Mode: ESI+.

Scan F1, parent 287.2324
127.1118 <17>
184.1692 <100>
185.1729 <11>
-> Likely carboxymethyl-dimethyl-[3-(octanoylamino)propyl]azanium, CCCCCCCC(=O)NCCC[N+](C)(C)CC(=O)[O-] (C15H30N2O3, [M+H]+). (p = 0.82). RT 4.1 min.
Candidates for C15H30N2O3 [M+H]+, with the chance of each: carboxymethyl-dimethyl-[3-(octanoylamino)propyl]azanium, CCCCCCCC(=O)NCCC[N+](C)(C)CC(=O)[O-] 82% | not listed 18%
Peak assignments: 127.1118 C8H15O+ loss of C7H16N2O2 | 184.1692 C11H22NO+ loss of C4H9NO2

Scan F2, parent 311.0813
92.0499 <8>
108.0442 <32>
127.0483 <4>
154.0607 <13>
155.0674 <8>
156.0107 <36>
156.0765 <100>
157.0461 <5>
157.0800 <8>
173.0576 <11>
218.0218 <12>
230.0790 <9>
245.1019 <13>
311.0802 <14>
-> Likely Sulfadimethoxine, COc1cc(NS(=O)(=O)c2ccc(N)cc2)nc(OC)n1 (C12H14N4O4S, [M+H]+). Class: Benzene and substituted derivatives. (p = 0.79). RT 4.4 min.
Candidates for C12H14N4O4S [M+H]+, with the chance of each: Sulfadimethoxine, COc1cc(NS(=O)(=O)c2ccc(N)cc2)nc(OC)n1 79% | sulphamoprine, COc1cc(OC)nc(NS(=O)(=O)c2ccc(N)cc2)n1 9% | Sulfadoxine, COc1ncnc(NS(=O)(=O)c2ccc(N)cc2)c1OC 5% | not listed 7%
Peak assignments: 92.0499 C6H6N+ | 108.0442 C6H6NO+ | 127.0483 C5H7N2O2+ loss of C7H8N2O2S | 154.0607 C6H8N3O2+ loss of C6H7NO2S | 156.0107 C6H6NO2S+ loss of C6H9N3O2 | 156.0765 C6H10N3O2+ loss of C6H5NO2S | 245.1019 C12H13N4O2+ loss of H2O2S | 311.0802 C12H15N4O4S+ (precursor)

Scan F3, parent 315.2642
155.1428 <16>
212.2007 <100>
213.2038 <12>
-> [M+H]+ of C17H34N2O3; best candidate, uncertain: 2-[3-(decanoylamino)propyl-dimethylazaniumyl]acetate, CCCCCCCCCC(=O)NCCC[N+](C)(C)CC(=O)[O-]. (p = 0.54). RT 5.1 min.
Candidates for C17H34N2O3 [M+H]+, with the chance of each: 2-[3-(decanoylamino)propyl-dimethylazaniumyl]acetate, CCCCCCCCCC(=O)NCCC[N+](C)(C)CC(=O)[O-] 54% | not listed 46%
Peak assignments: 155.1428 C10H19O+ loss of C7H16N2O2 | 212.2007 C13H26NO+ loss of C4H9NO2

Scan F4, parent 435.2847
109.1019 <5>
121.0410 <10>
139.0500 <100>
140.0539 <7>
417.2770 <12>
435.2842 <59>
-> Likely formula C24H38N2O5 ([M+H]+, ion C24H39N2O5+). A better scan would help confirm this. (p = 0.77). RT 6.1 min.
Peak assignments: 109.1019 C8H13+ | 121.0410 C6H5N2O+ | 139.0500 C6H7N2O2+ | 417.2770 C24H37N2O4+ loss of H2O | 435.2842 C24H39N2O5+ (precursor)

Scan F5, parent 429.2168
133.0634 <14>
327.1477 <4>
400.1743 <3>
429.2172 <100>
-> Best ion formula, uncertain: C27H29N2O3+. (p = 0.61). RT 6.3 min.
Peak assignments: 133.0634 C9H9O+ | 327.1477 C22H19N2O+ loss of C5H10O2 | 429.2172 C27H29N2O3+ (precursor)

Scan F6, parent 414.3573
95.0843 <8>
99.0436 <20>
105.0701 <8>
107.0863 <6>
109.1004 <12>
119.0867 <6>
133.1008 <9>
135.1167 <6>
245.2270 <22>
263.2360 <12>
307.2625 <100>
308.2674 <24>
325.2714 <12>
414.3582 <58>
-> Best ion formula, uncertain: C24H48NO4+. Much of the strong signal is not assigned to this ion. RT 6.5 min.

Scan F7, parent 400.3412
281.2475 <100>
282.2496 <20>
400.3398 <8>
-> Likely formula C23H46NO4 ([M]+, ion C23H46NO4+). (p = 0.96). RT 7.2 min.
Candidates for C23H46NO4 [M]+, with the chance of each: CCCCCCC=CCCCCCCCC(=O)OCC[N+](C)(CCO)CCO 25% | 2-[(3S)-3-acetyloxyhexadecanoyl]oxyethyl-trimethylazanium, CCCCCCCCCCCCCC(CC(=O)OCC[N+](C)(C)C)OC(C)=O 9% | not listed 66%
Peak assignments: 281.2475 C18H33O2+ loss of C5H13NO2 | 400.3398 C23H46NO4+ (precursor)

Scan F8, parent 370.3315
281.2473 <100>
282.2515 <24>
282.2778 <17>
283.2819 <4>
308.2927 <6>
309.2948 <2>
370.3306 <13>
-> Likely formula C22H44NO3 ([M]+, ion C22H44NO3+). (p = 0.81). RT 7.3 min.
Candidates for C22H44NO3 [M]+, with the chance of each: CCCCCCC=CCCCCCCCC(=O)OCC[N+](C)(C)CCO (in silico) 19% | not listed 81%
Peak assignments: 281.2473 C18H33O2+ loss of C4H11NO | 282.2778 C18H36NO+ loss of C4H8O2 | 308.2927 C20H38NO+ loss of C2H6O2 | 370.3306 C22H44NO3+ (precursor)

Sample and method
Study organism: Homo sapiens
MS platform: maXis
Material: child mattress dust
Health: no asthma
Study: Mattress Dust
